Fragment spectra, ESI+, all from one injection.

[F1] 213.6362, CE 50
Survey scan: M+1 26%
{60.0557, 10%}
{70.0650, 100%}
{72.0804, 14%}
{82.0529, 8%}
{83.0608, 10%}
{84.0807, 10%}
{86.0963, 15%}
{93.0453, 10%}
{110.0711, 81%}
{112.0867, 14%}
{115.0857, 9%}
No formula scored well. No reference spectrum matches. RT 836 s.

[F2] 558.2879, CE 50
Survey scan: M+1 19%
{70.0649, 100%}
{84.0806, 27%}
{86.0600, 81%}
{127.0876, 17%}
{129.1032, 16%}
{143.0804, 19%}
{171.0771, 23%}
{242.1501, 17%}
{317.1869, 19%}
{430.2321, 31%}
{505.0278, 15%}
Tentatively NCCCCC(NC(=O)C1CCCN1C(=O)CNC(=O)C1CC(O)CN1C(=O)C(CO)NC(=O)CN)C(=O)O or a related isomer (C23H39N7O9, [M+H]+). RT 839 s.
Fragment ions: 430.2321: C21H30N6O4+• | 242.1501: C11H20N3O3+ | 171.0771: C7H11N2O3+ | 86.0600: C4H8NO+ | 84.0806: C5H10N+ | 70.0649: C4H8N+

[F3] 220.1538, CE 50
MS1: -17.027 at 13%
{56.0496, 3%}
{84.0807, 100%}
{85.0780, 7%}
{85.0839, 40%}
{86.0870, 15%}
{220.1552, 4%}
Best ion formula, uncertain: C10H22NO4+. RT 840 s.
Fragment ions: 220.1552: C10H22NO4+ precursor | 84.0807: C5H10N+

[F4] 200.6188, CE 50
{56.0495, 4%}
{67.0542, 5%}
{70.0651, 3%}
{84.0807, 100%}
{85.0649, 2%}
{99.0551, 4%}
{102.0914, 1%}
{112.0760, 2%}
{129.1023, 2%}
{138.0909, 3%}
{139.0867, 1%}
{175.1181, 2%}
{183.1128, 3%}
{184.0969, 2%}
No formula scored well. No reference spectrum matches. The spectrum may be mixed. RT 843 s.

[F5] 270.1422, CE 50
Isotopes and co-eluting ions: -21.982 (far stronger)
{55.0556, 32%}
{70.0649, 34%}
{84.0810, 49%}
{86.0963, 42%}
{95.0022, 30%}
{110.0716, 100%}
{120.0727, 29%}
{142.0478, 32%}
Best ion formula, uncertain: C10H21N3NaO4+. Class: Carboxylic acids and derivatives. A better scan would help confirm this. RT 845 s.
Ranked candidates for C10H21N3O4 [M+Na]+: Lysyl threonine, CC(O)C(NC(=O)C(N)CCCCN)C(=O)O 10% | not listed 90%
Fragment ions: 142.0478: C4H9NNaO3+ | 110.0716: C5H8N3+ | 86.0963: C5H12N+ | 84.0810: C5H10N+ | 70.0649: C4H8N+

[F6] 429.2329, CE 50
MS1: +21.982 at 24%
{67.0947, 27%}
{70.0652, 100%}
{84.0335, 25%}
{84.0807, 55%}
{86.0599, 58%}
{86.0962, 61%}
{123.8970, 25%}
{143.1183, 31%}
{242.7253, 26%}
Fragments with one fitting formula: 86.0962 C5H12N+, 86.0599 C4H8NO+, 84.0807 C5H10N+, 70.0652 C4H8N+. No formula scored well. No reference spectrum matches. RT 845 s.

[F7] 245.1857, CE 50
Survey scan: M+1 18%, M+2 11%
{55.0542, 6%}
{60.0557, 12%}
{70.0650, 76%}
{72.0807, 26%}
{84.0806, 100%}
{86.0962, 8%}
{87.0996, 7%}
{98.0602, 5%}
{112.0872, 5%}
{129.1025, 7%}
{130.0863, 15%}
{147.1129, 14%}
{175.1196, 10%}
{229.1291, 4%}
Tentatively 6-amino-2-(hexanoylamino)hexanoic acid, CCCCCC(=O)NC(CCCCN)C(=O)O or a related isomer (C12H24N2O3, [M+H]+). Class: Carboxylic acids and derivatives. RT 846 s.
Ranked candidates for C12H24N2O3 [M+H]+: 6-amino-2-(hexanoylamino)hexanoic acid, CCCCCC(=O)NC(CCCCN)C(=O)O 7% | 2-amino-6-(hexanoylamino)hexanoic acid, CCCCCC(=O)NCCCCC(N)C(=O)O 3% | not listed 90%
Fragment ions: 147.1129: C6H15N2O2+ | 130.0863: C6H12NO2+ | 129.1025: C6H13N2O+ | 98.0602: C5H8NO+ | 86.0962: C5H12N+ | 84.0806: C5H10N+ | 72.0807: C4H10N+ | 70.0650: C4H8N+ | 55.0542: C4H7+

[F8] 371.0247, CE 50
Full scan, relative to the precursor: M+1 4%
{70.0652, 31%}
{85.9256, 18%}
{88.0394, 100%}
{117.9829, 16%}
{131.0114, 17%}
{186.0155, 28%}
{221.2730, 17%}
Best ion formula, uncertain: C6H17N2O12P2+. RT 847 s.
Ranked candidates for C3H8NO6P [2M+H]+: O-phosphoserine, NC(COP(=O)(O)O)C(=O)O 30% | not listed 70%
Fragment ions: 186.0155: C3H9NO6P+ | 88.0394: C3H6NO2+ | 70.0652: C4H8N+

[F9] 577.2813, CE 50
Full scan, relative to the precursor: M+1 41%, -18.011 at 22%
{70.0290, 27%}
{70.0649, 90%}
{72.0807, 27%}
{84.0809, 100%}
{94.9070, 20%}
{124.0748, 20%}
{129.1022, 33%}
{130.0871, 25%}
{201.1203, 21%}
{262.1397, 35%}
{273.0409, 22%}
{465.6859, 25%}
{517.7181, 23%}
C23H41N6O11+; most likely C23H40N6O11 as [M+H]+. No structure assigned. Class: Carboxylic acids and derivatives. A better scan would help confirm this. RT 848 s.
Ranked candidates for C23H40N6O11 [M+H]+: CC(C)C(NC(=O)C(N)C(C)O)C(=O)NC(CC(=O)O)C(=O)NC(CC(=O)O)C(=O)NC(CCCCN)C(=O)O (in silico) 15% | not listed 85%
Fragment ions: 262.1397: C10H20N3O5+ | 130.0871: C6H12NO2+ | 129.1022: C6H13N2O+ | 124.0748: C7H10NO+ | 84.0809: C5H10N+ | 72.0807: C4H10N+ | 70.0649: C4H8N+ | 70.0290: C3H4NO+

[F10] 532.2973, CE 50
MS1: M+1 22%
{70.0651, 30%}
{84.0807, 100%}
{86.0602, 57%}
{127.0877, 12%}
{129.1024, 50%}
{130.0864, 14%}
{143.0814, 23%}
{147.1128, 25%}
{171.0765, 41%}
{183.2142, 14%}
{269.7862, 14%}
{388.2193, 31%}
Fragments with one fitting formula: 171.0765 C7H11N2O3+, 147.1128 C6H15N2O2+, 143.0814 C6H11N2O2+, 130.0864 C6H12NO2+, 129.1024 C6H13N2O+, 86.0602 C4H8NO+, 84.0807 C5H10N+, 70.0651 C4H8N+. Tentative formulas, best first: C23H42N5O9+, score 0.48. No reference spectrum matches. RT 851 s.

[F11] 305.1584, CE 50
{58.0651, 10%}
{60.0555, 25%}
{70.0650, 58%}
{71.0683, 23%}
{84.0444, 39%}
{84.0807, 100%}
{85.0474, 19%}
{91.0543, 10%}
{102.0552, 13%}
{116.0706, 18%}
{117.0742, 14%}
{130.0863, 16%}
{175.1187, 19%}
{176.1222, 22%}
Fragments with one fitting formula: 130.0863 C6H12NO2+, 116.0706 C5H10NO2+, 102.0552 C4H8NO2+, 91.0543 C7H7+, 84.0807 C5H10N+, 84.0444 C4H6NO+, 70.0650 C4H8N+, 58.0651 C3H8N+. No formula scored well. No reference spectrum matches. The spectrum may be mixed. RT 853 s.

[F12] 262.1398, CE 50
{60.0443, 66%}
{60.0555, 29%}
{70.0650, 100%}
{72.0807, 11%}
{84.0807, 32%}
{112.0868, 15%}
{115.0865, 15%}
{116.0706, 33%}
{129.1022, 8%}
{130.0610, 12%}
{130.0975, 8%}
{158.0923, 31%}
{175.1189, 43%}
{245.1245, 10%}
C10H20N3O5+; most likely C10H19N3O5 as [M+H]+. No structure assigned. Class: Carboxylic acids and derivatives. The spectrum may be mixed. RT 853 s.
Fragment ions: 158.0923: C6H12N3O2+ | 130.0975: C5H12N3O+ | 130.0610: C4H8N3O2+ | 129.1022: C6H13N2O+ | 116.0706: C5H10NO2+ | 115.0865: C5H11N2O+ | 112.0868: C5H10N3+ | 84.0807: C5H10N+ | 72.0807: C4H10N+ | 70.0650: C4H8N+ | 60.0443: C2H6NO+

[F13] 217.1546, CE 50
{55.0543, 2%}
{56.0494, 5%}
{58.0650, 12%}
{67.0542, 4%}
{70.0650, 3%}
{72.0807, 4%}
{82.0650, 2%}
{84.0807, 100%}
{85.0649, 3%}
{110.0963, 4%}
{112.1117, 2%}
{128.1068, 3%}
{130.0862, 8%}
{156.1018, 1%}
Tentatively N2-acetyl,N6,N6-dimethyllysine, CC(=O)NC(CCCCN(C)C)C(=O)O (C10H20N2O3, [M+H]+). Class: Carboxylic acids and derivatives. The spectrum may be mixed. RT 858 s.
Ranked candidates for C10H20N2O3 [M+H]+: N2-acetyl,N6,N6-dimethyllysine, CC(=O)NC(CCCCN(C)C)C(=O)O 67% | not listed 33%
Fragment ions: 130.0862: C6H12NO2+ | 84.0807: C5H10N+ | 72.0807: C4H10N+ | 58.0650: C3H8N+ | 56.0494: C3H6N+

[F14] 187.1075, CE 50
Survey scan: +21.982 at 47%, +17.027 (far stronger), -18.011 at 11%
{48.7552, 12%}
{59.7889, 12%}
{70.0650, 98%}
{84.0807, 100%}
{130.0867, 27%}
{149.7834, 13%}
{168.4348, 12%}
Composition C8H15N2O3+; not identified further. Class: Carboxylic acids and derivatives. RT 859 s.
Fragment ions: 130.0867: C6H12NO2+ | 84.0807: C5H10N+ | 70.0650: C4H8N+

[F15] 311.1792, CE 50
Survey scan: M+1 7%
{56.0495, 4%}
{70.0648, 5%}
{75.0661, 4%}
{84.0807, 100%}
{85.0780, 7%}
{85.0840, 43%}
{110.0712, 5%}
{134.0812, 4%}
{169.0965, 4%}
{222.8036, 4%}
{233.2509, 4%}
C15H24N3O4+; most likely C15H23N3O4 as [M+H]+. No structure assigned. The selected precursor is its M+1 isotope peak. RT 864 s.

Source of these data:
Acquired on: Thermo Orbitrap Exploris 240
Run type: pooled QC
Sample metadata: material: Bacterial cells
Study: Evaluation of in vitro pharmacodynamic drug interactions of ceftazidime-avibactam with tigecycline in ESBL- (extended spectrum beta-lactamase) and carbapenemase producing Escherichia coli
